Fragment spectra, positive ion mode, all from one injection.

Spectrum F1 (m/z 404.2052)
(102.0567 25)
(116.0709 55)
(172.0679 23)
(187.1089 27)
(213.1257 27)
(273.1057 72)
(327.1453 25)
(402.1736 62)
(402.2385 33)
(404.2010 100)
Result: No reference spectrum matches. No formula scored well. Small ions: 116.0709 C5H10NO2+. It comes off at 2.3 min.

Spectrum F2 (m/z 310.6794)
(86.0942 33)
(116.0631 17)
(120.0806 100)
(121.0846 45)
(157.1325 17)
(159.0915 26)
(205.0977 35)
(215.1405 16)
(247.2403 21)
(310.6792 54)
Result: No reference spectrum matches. No formula scored well. It comes off at 2.1 min.

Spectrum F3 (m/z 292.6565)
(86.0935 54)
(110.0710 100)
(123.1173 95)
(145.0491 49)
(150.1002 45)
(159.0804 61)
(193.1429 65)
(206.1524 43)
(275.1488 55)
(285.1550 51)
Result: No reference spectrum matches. No formula scored well. It comes off at 2.2 min.

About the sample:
Organism: Mus musculus
MS platform: maXis
Preparation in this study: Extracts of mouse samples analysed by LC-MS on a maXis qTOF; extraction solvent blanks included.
Genotype: Cd8a knockout
Model: MUP-uPA
Project: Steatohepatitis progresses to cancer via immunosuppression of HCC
